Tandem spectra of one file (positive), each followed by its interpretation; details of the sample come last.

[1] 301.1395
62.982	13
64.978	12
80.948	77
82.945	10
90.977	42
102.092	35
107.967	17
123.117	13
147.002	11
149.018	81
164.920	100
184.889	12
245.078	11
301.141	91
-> Mass differences fit C4H8 to 245.078. Fragments with one fitting formula: 123.117 C9H15+, 102.092 C5H12NO+. Eluted at 0.0 min.

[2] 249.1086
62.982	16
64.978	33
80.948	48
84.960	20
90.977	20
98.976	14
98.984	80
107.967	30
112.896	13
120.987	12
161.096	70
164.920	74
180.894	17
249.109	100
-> No confident match or formula. Eluted at 0.0 min.

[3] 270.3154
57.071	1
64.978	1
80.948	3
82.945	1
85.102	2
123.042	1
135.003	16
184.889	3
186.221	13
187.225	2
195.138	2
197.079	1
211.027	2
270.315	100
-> Ion formula C18H40N+; adduct and structure open. Eluted at 0.0 min.

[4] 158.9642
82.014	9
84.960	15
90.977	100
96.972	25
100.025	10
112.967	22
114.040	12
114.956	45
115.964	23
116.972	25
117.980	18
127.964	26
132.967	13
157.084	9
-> Reads as inorganic or metal-containing ion. Eluted at 0.0 min.

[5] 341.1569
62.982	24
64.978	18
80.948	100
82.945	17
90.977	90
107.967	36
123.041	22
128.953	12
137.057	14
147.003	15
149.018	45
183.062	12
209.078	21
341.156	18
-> Ion formula probably C15H26NaO7+. The call may need more than this one scan. Much of the strong signal is not assigned to this ion. Eluted at 0.1 min.

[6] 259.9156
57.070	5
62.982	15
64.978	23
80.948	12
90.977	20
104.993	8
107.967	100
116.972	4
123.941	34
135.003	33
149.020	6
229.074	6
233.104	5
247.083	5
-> Reads as inorganic or metal-containing ion. Eluted at 0.1 min.

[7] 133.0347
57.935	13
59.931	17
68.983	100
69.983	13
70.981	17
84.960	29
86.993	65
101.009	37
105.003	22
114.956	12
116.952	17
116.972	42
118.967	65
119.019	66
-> Likely magnesium adduct ion: MgC3H9O4+. Eluted at 0.1 min.

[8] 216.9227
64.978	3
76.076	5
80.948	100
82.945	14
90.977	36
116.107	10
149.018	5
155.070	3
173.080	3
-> Likely salt cluster ion: C2O2ClF3Na3+. Eluted at 0.1 min.

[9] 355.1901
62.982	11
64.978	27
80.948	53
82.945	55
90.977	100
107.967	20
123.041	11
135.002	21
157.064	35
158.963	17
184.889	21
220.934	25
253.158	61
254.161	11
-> Ion formula probably C22H27O4+. Much of the strong signal is not assigned to this ion. Eluted at 0.1 min.

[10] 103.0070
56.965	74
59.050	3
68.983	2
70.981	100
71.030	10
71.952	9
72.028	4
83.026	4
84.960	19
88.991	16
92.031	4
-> Likely calcium adduct ion: CaC2H7O2+. Eluted at 0.1 min.

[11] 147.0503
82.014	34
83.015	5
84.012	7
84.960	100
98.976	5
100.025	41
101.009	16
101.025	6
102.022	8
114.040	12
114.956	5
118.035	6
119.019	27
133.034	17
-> Mass differences fit C2H4 to 119.019, C2H6O to 101.009. Eluted at 0.2 min.

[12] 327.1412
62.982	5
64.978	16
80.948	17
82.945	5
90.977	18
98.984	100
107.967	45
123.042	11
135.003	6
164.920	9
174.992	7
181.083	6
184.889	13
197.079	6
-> Ion formula probably C14H24NaO7+. The call may need more than this one scan. Eluted at 0.2 min.
Peaks:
123.042 = C5H8NaO2+
181.083 = C8H14NaO3+
197.079 = C8H14NaO4+

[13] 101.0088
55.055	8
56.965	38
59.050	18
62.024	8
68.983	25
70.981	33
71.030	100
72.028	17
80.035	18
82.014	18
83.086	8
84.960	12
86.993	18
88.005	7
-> Mass differences fit CH4O to 68.983. Eluted at 0.2 min.

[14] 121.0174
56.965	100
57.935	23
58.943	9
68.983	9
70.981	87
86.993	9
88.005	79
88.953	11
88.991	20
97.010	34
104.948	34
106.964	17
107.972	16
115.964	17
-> Reads as inorganic or metal-containing ion. Eluted at 0.2 min.

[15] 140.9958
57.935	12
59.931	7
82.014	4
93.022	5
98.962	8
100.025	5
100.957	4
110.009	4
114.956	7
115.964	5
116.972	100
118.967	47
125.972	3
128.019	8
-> Reads as inorganic or metal-containing ion. Eluted at 0.2 min.

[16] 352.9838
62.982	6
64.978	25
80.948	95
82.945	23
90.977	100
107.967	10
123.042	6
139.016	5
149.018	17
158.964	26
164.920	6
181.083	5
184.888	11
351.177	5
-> Reads as inorganic or metal-containing ion. Eluted at 0.2 min.

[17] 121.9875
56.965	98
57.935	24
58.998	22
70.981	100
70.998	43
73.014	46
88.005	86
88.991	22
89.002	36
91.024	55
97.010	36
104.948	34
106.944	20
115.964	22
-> Reads as inorganic or metal-containing ion. Eluted at 0.2 min.

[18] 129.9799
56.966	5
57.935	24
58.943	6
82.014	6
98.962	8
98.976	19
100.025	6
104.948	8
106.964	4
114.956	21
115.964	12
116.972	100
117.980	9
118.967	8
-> Reads as inorganic or metal-containing ion. Eluted at 0.2 min.

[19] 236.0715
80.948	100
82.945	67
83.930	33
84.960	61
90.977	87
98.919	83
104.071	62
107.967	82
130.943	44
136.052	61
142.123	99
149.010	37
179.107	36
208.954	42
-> Fragments with one fitting formula: 104.071 C4H10NO2+. Eluted at 0.2 min.

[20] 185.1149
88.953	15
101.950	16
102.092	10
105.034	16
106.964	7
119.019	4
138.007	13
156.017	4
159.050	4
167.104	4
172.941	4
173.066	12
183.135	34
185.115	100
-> Mass differences fit H2O to 167.104. Eluted at 0.2 min.

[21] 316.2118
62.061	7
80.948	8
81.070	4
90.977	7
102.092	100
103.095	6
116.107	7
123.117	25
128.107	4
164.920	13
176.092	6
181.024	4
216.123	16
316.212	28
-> [M+H]+ of C16H29NO5; a weak lead is COC(=O)CCC(=O)OCCN1C(C)(C)CC(O)CC1(C)C or something close to it. Eluted at 0.2 min.
Candidates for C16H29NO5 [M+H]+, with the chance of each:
COC(=O)CCC(=O)OCCN1C(C)(C)CC(O)CC1(C)C (16%)
C=C(CC(=O)OC)OOCCN1C(C)(C)CC(O)CC1(C)C (6%)
COC(=O)CCC(=O)OCCN1C(C)(C)CCC(O)C1(C)C (5%)
COC(=O)CCC(=O)OC1CC(C)(C)N(CCO)C(C)(C)C1 (in silico) (3%)
none of these (70%)
Peaks:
62.061 = C2H8NO+
102.092 = C5H12NO+
116.107 = C6H14NO+
123.117 = C9H15+
176.092 = C7H14NO4+
216.123 = C10H18NO4+
316.212 = C16H30NO5+ (precursor)

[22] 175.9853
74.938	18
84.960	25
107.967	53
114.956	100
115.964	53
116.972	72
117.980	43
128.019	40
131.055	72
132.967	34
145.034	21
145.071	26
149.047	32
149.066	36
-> Reads as inorganic or metal-containing ion. Eluted at 0.2 min.

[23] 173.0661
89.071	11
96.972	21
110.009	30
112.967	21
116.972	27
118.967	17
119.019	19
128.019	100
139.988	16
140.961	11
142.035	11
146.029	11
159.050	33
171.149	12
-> Fragments with one fitting formula: 89.071 C3H9N2O+. Eluted at 0.2 min.

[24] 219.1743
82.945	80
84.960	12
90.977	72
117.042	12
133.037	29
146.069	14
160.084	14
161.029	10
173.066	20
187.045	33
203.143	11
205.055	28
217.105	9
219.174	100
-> Ion formula C15H23O+; adduct and structure open. This scan alone may not settle the call. Much of the strong signal is not assigned to this ion. Eluted at 0.3 min.

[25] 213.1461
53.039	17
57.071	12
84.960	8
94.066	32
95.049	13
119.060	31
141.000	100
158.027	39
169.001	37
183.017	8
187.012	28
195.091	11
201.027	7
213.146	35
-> No confident match or formula. Eluted at 0.3 min.

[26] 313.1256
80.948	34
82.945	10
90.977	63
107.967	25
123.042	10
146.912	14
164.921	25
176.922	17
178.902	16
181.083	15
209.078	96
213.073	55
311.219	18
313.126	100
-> C13H22NaO7+; most likely C13H22O7 as [M+Na]+. No structure assigned. Eluted at 0.3 min.

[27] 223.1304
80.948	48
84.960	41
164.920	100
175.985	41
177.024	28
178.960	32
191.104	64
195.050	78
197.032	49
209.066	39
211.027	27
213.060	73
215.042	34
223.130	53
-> Ion formula probably C11H20NaO3+. The call may need more than this one scan. Much of the strong signal is not assigned to this ion. Eluted at 0.3 min.

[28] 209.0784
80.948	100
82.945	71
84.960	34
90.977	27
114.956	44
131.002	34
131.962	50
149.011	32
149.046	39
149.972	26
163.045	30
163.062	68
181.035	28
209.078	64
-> Fragments with one fitting formula: 149.046 C6H5N4O+. Eluted at 0.3 min.

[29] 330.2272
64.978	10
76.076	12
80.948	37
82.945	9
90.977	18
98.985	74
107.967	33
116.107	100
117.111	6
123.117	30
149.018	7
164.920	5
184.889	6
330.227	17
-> Ion formula probably C17H32NO5+. Much of the strong signal is not assigned to this ion. Eluted at 0.3 min.

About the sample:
Organism: Nelumbo nucifera
Acquired on: Q Exactive
Study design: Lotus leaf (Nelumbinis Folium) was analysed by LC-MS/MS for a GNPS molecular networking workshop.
Sample metadata: material: leaf; method: Q Exactive
Data set: Workshop molecular network
Repository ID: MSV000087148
